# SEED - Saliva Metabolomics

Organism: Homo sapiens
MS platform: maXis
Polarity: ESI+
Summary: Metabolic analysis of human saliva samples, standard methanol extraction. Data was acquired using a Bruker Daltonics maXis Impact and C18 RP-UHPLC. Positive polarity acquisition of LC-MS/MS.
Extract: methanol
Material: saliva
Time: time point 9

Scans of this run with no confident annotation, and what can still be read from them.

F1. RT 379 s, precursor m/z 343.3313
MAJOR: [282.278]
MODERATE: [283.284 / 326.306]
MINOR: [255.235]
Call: Ion C20H43N2O2+, likely [M+H]+ of C20H42N2O2; structure open.
Ranked candidates for C20H42N2O2 [M+H]+: N-[2-(2-hydroxyethylamino)ethyl]hexadecanamide, CCCCCCCCCCCCCCCC(=O)NCCNCCO (30%); CCCCCCCCCCCCCCCC(=O)N(CCN)CCO (in silico) (9%); something else (61%)
Peak formulas, by exact mass: 282.278 C18H36NO+; 326.306 C20H40NO2+

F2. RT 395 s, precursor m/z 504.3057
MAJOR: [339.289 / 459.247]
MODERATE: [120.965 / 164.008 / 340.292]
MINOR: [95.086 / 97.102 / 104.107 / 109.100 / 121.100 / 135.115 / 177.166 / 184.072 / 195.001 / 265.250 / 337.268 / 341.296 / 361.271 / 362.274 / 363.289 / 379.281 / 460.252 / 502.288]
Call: Ion formula probably C25H47NO7P+. Class: Glycerophospholipids. This scan alone may not settle the call.
Peak formulas, by exact mass: 95.086 C7H11+; 265.250 C18H33O+; 339.289 C21H39O3+; 361.271 C23H37O3+; 459.247 C23H40O7P+

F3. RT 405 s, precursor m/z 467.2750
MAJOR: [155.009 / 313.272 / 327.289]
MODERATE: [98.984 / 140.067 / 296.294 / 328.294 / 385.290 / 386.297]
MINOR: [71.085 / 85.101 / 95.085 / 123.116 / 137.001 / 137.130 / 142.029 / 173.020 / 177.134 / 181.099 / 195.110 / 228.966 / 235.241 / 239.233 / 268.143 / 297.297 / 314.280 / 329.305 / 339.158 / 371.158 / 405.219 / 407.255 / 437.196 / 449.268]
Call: Tentatively the lipid LPG 16:0 (C22H45O9P, [M+H-H2O]+).
Peak formulas, by exact mass: 85.101 C6H13+; 95.085 C7H11+; 98.984 H4O4P+; 123.116 C9H15+; 155.009 C3H8O5P+; 173.020 C3H10O6P+; 181.099 C7H18O3P+; 313.272 C19H37O3+; 327.289 C20H39O3+; 449.268 C22H42O7P+

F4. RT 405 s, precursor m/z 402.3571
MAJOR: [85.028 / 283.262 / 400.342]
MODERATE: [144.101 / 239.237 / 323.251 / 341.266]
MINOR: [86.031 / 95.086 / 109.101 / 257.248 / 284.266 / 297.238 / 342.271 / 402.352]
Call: Ion formula probably C23H48NO4+. This scan alone may not settle the call.
Ranked candidates: 2-hexadecanoyloxyethyl-bis(2-hydroxyethyl)-methylazanium, CCCCCCCCCCCCCCCC(=O)OCC[N+](C)(CCO)CCO as [M]+ (9%); CCCCCCCCCCCCCCCC(=O)OCCN(C)CCOCCO as [M+H]+ (in silico) (7%); something else (84%)
Peak formulas, by exact mass: 85.028 C4H5O2+; 144.101 C7H14NO2+; 239.237 C16H31O+; 283.262 C18H35O2+; 402.352 C23H48NO4+ precursor

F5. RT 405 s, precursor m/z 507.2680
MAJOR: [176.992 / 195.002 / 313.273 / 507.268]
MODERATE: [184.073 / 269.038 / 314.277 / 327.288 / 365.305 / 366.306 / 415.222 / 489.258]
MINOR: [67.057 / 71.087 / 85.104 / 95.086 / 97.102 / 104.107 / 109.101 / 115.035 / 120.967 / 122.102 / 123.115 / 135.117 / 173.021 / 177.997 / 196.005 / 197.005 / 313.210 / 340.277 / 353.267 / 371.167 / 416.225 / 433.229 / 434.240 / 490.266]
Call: Losses from the precursor: H2O to 489.258. By mass alone: 109.101 C8H13+.

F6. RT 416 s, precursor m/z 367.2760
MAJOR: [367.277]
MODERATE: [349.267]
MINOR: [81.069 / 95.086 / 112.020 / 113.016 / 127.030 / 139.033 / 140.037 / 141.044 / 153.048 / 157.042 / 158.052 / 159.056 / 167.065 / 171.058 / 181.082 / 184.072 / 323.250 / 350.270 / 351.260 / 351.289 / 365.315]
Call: Losses from the precursor: H2O to 349.267. By mass alone: 141.044 C9H5N2+. Ranked ion formulas (unconfirmed): C21H39N2OS+ (67% of fragment height).

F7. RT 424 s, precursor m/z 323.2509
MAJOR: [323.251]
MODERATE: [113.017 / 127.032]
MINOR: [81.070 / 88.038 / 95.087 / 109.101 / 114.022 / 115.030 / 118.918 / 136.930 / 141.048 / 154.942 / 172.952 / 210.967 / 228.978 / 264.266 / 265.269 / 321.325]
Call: Ranked ion formulas (unconfirmed): C19H35N2S+ (53% of fragment height). Under C19H35N2S+: assigned ions: 264.266 C18H34N+, 141.048 C6H9N2S+, 127.032 C5H7N2S+, 113.017 C4H5N2S+, 109.101 C8H13+, 81.070 C6H9+.

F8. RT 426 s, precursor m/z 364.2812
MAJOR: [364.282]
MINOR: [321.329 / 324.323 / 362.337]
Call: Ion formula C20H39NNaO3+; adduct and structure open. Another ion of the same compound would help confirm this.
